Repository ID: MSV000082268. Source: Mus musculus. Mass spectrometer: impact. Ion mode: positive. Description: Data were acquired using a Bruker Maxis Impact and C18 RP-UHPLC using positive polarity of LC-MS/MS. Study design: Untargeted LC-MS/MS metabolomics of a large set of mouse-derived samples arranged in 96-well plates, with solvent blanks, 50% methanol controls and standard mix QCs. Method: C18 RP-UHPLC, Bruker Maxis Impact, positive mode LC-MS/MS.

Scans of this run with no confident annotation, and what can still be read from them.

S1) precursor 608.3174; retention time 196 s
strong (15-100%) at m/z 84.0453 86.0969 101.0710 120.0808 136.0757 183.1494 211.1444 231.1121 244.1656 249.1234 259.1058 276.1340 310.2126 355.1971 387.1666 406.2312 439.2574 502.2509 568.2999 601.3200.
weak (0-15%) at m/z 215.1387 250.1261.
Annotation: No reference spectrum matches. No formula scored well. Low-mass fragments fit 136.0757 C8H10NO+, 101.0710 C4H9N2O+, 86.0969 C5H12N+.

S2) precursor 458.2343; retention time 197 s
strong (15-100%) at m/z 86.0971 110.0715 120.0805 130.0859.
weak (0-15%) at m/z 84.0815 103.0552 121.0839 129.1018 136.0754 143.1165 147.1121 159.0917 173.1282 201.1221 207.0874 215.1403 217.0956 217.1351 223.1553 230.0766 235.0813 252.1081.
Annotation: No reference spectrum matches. No formula scored well. Low-mass fragments fit 173.1282 C8H17N2O2+, 159.0917 C10H11N2+, 136.0754 C8H10NO+, 86.0971 C5H12N+.

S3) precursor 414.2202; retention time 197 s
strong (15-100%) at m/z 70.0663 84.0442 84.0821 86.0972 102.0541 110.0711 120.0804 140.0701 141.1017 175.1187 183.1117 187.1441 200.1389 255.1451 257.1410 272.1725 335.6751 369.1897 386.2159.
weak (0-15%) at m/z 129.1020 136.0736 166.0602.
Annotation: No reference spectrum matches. No formula scored well. Low-mass fragments fit 166.0602 C7H8N3O2+, 110.0711 C5H8N3+, 84.0442 C4H6NO+.

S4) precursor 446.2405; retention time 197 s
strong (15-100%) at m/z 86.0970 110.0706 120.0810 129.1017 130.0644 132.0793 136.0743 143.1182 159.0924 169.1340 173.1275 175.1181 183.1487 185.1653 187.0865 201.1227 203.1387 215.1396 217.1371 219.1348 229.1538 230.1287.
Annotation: Likely formula C22H31N5O5 ([M+H]+, ion C22H32N5O5+). This scan alone may not settle the call. Estimated probability 0.91.
Candidates for C22H31N5O5 [M+H]+, with the chance of each: CC(N)C(=O)NC(Cc1c[nH]c2ccccc12)C(=O)NC(C)C(=O)NC(C(=O)O)C(C)C (in silico) 0.19 | not listed 0.81
Fragment ions: m/z 86.0970 C5H12N+ | m/z 110.0706 C5H8N3+ | m/z 130.0644 C9H8N+ | m/z 136.0743 C6H8N4+• | m/z 143.1182 C7H15N2O+ | m/z 159.0924 C10H11N2+ | m/z 169.1340 C9H17N2O+ | m/z 173.1275 C8H17N2O2+ | m/z 175.1181 C6H15N4O2+ | m/z 183.1487 C10H19N2O+ | m/z 185.1653 C10H21N2O+ | m/z 187.0865 C11H11N2O+ | m/z 201.1227 C9H17N2O3+ | m/z 203.1387 C9H19N2O3+ | m/z 215.1396 C10H19N2O3+ | m/z 229.1538 C11H21N2O3+ | m/z 230.1287 C13H16N3O+

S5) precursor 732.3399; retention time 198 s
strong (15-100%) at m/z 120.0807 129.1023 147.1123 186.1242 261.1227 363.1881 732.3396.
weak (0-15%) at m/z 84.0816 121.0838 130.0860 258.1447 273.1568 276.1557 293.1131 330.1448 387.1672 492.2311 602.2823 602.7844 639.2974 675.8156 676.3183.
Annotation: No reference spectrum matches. No formula scored well. Low-mass fragments fit 130.0860 C6H12NO2+.

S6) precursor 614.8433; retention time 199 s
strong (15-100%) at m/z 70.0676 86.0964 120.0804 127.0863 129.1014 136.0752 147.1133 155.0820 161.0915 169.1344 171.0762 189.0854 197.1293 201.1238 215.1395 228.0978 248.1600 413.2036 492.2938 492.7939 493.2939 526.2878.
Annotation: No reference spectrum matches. No formula scored well. Low-mass fragments fit 171.0762 C7H11N2O3+, 161.0915 C6H13N2O3+, 127.0863 C6H11N2O+, 86.0964 C5H12N+.

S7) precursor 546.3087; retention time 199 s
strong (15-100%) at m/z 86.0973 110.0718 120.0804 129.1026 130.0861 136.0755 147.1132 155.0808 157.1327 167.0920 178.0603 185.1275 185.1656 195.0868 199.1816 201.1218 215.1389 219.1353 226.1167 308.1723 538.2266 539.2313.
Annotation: Ion formula probably C30H44NO8+. This spectrum alone may not be enough to confirm it.

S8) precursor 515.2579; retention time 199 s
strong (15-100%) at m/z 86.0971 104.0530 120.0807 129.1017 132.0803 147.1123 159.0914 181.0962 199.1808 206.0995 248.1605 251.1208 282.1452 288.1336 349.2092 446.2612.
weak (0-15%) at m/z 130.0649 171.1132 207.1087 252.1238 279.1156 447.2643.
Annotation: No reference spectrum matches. No formula scored well. Low-mass fragments fit 159.0914 C10H11N2+, 132.0803 C9H10N+, 130.0649 C9H8N+, 86.0971 C5H12N+.

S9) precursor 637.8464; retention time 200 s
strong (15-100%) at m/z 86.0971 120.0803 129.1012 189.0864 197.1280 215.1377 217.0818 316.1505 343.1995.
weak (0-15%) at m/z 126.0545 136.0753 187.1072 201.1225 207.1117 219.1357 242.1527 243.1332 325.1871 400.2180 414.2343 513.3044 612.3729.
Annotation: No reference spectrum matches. No formula scored well.

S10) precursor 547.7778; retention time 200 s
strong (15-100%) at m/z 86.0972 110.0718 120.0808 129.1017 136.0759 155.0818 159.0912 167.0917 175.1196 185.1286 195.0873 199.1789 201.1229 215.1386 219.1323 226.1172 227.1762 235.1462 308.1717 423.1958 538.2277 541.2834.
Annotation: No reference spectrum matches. No formula scored well. Low-mass fragments fit 159.0912 C10H11N2+, 155.0818 C7H11N2O2+, 136.0759 C8H10NO+.

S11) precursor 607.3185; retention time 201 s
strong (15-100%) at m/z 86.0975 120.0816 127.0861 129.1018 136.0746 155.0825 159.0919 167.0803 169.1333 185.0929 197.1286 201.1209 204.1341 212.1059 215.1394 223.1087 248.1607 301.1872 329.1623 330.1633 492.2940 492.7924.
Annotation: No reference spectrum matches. No formula scored well. Low-mass fragments fit 169.1333 C9H17N2O+, 159.0919 C10H11N2+.

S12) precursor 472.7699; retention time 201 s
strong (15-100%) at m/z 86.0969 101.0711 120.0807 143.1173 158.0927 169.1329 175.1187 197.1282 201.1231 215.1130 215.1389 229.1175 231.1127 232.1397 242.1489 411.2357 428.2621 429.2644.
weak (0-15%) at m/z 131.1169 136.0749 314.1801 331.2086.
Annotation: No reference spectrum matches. No formula scored well. Low-mass fragments fit 101.0711 C4H9N2O+, 86.0969 C5H12N+.

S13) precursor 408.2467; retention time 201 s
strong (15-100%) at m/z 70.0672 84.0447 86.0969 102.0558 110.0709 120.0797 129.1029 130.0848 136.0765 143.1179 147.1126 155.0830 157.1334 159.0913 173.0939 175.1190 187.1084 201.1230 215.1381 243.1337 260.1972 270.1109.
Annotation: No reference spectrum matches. No formula scored well. Low-mass fragments fit 159.0913 C10H11N2+, 157.1334 C8H17N2O+, 143.1179 C7H15N2O+, 110.0709 C5H8N3+, 86.0969 C5H12N+, 84.0447 C4H6NO+.

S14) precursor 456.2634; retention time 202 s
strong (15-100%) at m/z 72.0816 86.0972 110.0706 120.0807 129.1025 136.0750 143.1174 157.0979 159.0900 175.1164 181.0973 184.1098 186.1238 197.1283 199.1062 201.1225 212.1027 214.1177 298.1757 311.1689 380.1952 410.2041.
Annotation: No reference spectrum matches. No formula scored well. Low-mass fragments fit 110.0706 C5H8N3+.

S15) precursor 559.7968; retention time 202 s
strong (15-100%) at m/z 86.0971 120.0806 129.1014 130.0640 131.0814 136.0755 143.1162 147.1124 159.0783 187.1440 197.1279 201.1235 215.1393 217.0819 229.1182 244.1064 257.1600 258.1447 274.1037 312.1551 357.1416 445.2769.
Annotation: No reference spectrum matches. No formula scored well. Low-mass fragments fit 136.0755 C8H10NO+, 131.0814 C5H11N2O2+, 86.0971 C5H12N+.
